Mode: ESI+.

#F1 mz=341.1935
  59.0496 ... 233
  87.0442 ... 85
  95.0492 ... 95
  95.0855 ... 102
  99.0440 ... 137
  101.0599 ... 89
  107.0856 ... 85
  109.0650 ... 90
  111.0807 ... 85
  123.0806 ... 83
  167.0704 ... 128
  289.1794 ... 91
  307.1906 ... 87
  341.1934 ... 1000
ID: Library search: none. Formula: undetermined. Fragments with one fitting formula: 123.0806 C8H11O+, 111.0807 C7H11O+, 109.0650 C7H9O+, 107.0856 C8H11+, 101.0599 C5H9O2+, 99.0440 C5H7O2+, 95.0855 C7H11+, 95.0492 C6H7O+, 87.0442 C4H7O2+, 59.0496 C3H7O+. Observed at 3.4 min.

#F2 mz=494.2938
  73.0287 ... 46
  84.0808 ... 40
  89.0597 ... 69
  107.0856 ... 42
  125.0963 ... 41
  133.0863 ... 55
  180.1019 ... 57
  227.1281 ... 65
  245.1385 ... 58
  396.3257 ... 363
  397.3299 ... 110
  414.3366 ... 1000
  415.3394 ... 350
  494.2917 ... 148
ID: Ion formula probably C27H44NO5S+. Confidence 0.77. Observed at 3.5 min.
Peak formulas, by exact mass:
m/z 73.0287 C3H5O2+
m/z 84.0808 C5H10N+
m/z 107.0856 C8H11+
m/z 125.0963 C8H13O+
m/z 180.1019 C10H14NO2+
m/z 227.1281 C12H19O4+
m/z 245.1385 C12H21O5+
m/z 396.3257 C27H42NO+ (loss of H2O4S)
m/z 414.3366 C27H44NO2+ (loss of SO3)
m/z 494.2917 C27H44NO5S+ (precursor)

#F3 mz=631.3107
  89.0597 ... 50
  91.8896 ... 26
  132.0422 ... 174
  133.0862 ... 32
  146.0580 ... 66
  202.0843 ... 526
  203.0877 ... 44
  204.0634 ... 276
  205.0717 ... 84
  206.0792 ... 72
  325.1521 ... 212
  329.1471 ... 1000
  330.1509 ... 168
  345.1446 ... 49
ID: Ion formula probably C33H44N4NaO7+. Confidence 0.51. Observed at 3.7 min.
Peak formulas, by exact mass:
m/z 132.0422 C6H7NNaO+
m/z 146.0580 C7H9NNaO+
m/z 202.0843 C10H13NNaO2+
m/z 204.0634 C9H11NNaO3+
m/z 206.0792 C9H13NNaO3+
m/z 325.1521 C17H22N2NaO3+
m/z 329.1471 C16H22N2NaO4+
m/z 345.1446 C18H21N2O5+
Candidates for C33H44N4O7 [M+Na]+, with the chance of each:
CCC1=C(C)C(Cc2[nH]c(Cc3[nH]c(CC4NC(=O)C(C)=C4CCO)c(C)c3CCC(=O)O)c(CCC(=O)O)c2C)NC1=O 0.25
something else 0.75

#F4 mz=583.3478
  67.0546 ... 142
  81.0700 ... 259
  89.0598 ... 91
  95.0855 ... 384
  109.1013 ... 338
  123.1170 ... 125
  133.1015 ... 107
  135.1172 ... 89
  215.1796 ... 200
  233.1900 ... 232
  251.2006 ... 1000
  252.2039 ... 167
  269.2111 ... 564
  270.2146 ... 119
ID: Ion formula probably C31H51O10+. Confidence 0.74. Observed at 3.8 min.
Peak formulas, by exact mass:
m/z 67.0546 C5H7+
m/z 81.0700 C6H9+
m/z 89.0598 C4H9O2+
m/z 95.0855 C7H11+
m/z 109.1013 C8H13+
m/z 123.1170 C9H15+
m/z 133.1015 C10H13+
m/z 135.1172 C10H15+
m/z 215.1796 C16H23+
m/z 233.1900 C16H25O+
m/z 251.2006 C16H27O2+
m/z 269.2111 C16H29O3+

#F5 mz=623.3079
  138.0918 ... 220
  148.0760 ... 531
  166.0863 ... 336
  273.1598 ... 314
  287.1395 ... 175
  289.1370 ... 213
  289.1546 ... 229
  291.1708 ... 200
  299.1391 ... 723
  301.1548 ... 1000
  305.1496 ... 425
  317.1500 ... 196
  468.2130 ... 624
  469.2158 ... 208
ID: Ion C33H43N4O8+, likely [M+H]+ of C33H42N4O8; structure open. Likely class: Tetrapyrroles and derivatives. Confidence 0.84. Observed at 4.0 min.
Peak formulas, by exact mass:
m/z 138.0918 C8H12NO+
m/z 148.0760 C9H10NO+
m/z 166.0863 C9H12NO2+
m/z 273.1598 C16H21N2O2+
m/z 287.1395 C16H19N2O3+
m/z 289.1546 C16H21N2O3+
m/z 291.1708 C16H23N2O3+
m/z 299.1391 C17H19N2O3+
m/z 301.1548 C17H21N2O3+
m/z 305.1496 C16H21N2O4+
m/z 317.1500 C17H21N2O4+
m/z 468.2130 C25H30N3O6+ (loss of C8H13NO2)

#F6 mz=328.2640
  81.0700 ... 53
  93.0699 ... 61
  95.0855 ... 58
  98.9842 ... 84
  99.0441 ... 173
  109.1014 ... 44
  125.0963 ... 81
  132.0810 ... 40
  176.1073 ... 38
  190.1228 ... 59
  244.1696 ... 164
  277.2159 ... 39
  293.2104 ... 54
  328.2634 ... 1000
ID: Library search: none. Formula: undetermined. Fragments with one fitting formula: 132.0810 C9H10N+, 125.0963 C8H13O+, 109.1014 C8H13+, 99.0441 C5H7O2+, 95.0855 C7H11+, 93.0699 C7H9+, 81.0700 C6H9+. Observed at 4.4 min.

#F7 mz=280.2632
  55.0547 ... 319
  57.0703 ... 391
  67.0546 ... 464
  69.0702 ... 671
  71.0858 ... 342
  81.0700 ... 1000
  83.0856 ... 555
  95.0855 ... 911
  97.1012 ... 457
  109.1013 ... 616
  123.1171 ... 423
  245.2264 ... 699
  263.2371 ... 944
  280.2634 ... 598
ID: A weak lead: FA 18:2 amide, C18H33NO, [M+H]+. Confidence 0.58. Observed at 6.2 min.
Peak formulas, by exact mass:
m/z 55.0547 C4H7+
m/z 57.0703 C4H9+
m/z 67.0546 C5H7+
m/z 69.0702 C5H9+
m/z 71.0858 C5H11+
m/z 81.0700 C6H9+ (loss of C12H25NO)
m/z 83.0856 C6H11+ (loss of C12H23NO)
m/z 95.0855 C7H11+ (loss of C11H23NO)
m/z 97.1012 C7H13+ (loss of C11H21NO)
m/z 109.1013 C8H13+ (loss of C10H21NO)
m/z 123.1171 C9H15+ (loss of C9H19NO)
m/z 245.2264 C18H29+ (loss of H2O + NH3)
m/z 263.2371 C18H31O+ (loss of NH3)
m/z 280.2634 C18H34NO+ (precursor)

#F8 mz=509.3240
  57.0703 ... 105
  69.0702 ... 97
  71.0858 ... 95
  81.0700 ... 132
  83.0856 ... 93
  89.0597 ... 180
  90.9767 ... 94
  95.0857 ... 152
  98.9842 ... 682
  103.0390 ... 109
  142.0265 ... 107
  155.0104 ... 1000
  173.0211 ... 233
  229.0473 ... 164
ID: A weak lead: LPG O-19:2, C25H49O8P, [M+H]+. Confidence 0.55. Observed at 6.4 min.
Peak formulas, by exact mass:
m/z 57.0703 C4H9+
m/z 69.0702 C5H9+
m/z 71.0858 C5H11+
m/z 81.0700 C6H9+
m/z 83.0856 C6H11+
m/z 89.0597 C4H9O2+
m/z 95.0857 C7H11+
m/z 98.9842 H4O4P+
m/z 103.0390 C4H7O3+
m/z 142.0265 C6H6O4+•
m/z 155.0104 C3H8O5P+
m/z 173.0211 C3H10O6P+
m/z 229.0473 C6H14O7P+

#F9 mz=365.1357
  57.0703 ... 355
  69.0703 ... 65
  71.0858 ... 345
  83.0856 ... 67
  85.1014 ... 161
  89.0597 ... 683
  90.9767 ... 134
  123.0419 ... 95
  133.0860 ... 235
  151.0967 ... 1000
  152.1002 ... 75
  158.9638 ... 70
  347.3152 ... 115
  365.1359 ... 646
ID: Ion formula probably C20H22NaO5+. Confidence 0.66. Observed at 6.5 min.
Peak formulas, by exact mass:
m/z 57.0703 C4H9+
m/z 69.0703 C5H9+
m/z 71.0858 C5H11+
m/z 83.0856 C6H11+
m/z 85.1014 C6H13+
m/z 123.0419 C5H8NaO2+
m/z 151.0967 C6H15O4+
m/z 365.1359 C20H22NaO5+ (precursor)

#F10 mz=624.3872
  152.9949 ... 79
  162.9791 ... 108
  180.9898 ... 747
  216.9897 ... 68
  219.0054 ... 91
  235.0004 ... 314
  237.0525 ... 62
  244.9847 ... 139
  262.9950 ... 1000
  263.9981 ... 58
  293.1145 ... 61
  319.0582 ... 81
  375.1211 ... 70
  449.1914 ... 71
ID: Ion formula probably C30H59NO10P+. Confidence 0.67. Observed at 6.8 min.
Peak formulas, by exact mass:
m/z 152.9949 C3H6O5P+
m/z 162.9791 C4H4O5P+
m/z 180.9898 C4H6O6P+
m/z 216.9897 C7H6O6P+
m/z 219.0054 C7H8O6P+
m/z 235.0004 C7H8O7P+
m/z 237.0525 C8H14O6P+
m/z 244.9847 C8H6O7P+
m/z 262.9950 C8H8O8P+
m/z 293.1145 C12H22O6P+
m/z 319.0582 C12H16O8P+

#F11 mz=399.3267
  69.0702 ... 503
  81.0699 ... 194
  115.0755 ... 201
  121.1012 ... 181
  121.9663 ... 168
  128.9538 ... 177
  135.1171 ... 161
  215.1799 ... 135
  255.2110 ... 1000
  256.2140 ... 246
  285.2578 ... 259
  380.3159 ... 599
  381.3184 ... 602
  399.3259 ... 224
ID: Ion C27H43O2+, likely [M+H]+ of C27H42O2; structure open. Likely class: Prenol lipids. Confidence 0.77. Observed at 7.0 min.
Peak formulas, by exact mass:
m/z 69.0702 C5H9+
m/z 81.0699 C6H9+
m/z 115.0755 C6H11O2+
m/z 121.1012 C9H13+
m/z 135.1171 C10H15+
m/z 215.1799 C16H23+ (loss of C11H20O2)
m/z 255.2110 C19H27+ (loss of C8H16O2)
m/z 285.2578 C21H33+ (loss of C6H10O2)
m/z 399.3259 C27H43O2+ (precursor)
Candidates, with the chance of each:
CC1CCC2(OC1)OC1C=C3C4CCC5CCCCC5(C)C4CCC3(C)C1C2C as [M+H]+ 0.30
Tigogenin, CC1CCC2(OC1)OC1CC3C4CCC5CC(O)CCC5(C)C4CCC3(C)C1C2C as [M+H-H2O]+ 0.20
CC1C2C(CC3C4CC=C5CCCCC5(C)C4CCC32C)OC12CCC(C)(C)O2 as [M+H]+ 0.03
something else 0.47

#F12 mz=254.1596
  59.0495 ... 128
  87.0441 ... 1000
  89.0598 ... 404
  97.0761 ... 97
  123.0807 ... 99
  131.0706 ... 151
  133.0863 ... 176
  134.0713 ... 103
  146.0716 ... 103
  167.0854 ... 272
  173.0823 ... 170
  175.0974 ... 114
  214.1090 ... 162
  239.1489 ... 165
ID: Ion formula probably C10H24NO6+. Confidence 0.79. Observed at 7.7 min.
Peak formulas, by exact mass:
m/z 59.0495 C3H7O+ (loss of C7H17NO5)
m/z 87.0441 C4H7O2+ (loss of C6H17NO4)
m/z 89.0598 C4H9O2+ (loss of C6H15NO4)
m/z 123.0807 C8H11O+ (loss of C2H13NO5)
m/z 131.0706 C6H11O3+ (loss of C4H13NO3)
m/z 133.0863 C6H13O3+ (loss of C4H11NO3)
m/z 175.0974 C8H15O4+ (loss of C2H9NO2)

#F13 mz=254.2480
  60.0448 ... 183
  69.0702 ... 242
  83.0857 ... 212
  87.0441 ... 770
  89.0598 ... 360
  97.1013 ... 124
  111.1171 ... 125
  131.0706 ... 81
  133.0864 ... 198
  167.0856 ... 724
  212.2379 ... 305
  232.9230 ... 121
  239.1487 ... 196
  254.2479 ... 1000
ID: Ion formula probably C16H32NO+. A better scan would help confirm this. Observed at 8.3 min.

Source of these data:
Sample origin: Homo sapiens
MS platform: Q Exactive
Study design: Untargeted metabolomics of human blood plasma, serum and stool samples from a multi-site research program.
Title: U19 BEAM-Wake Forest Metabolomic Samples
Tags: Serum, Plasma, Fecal
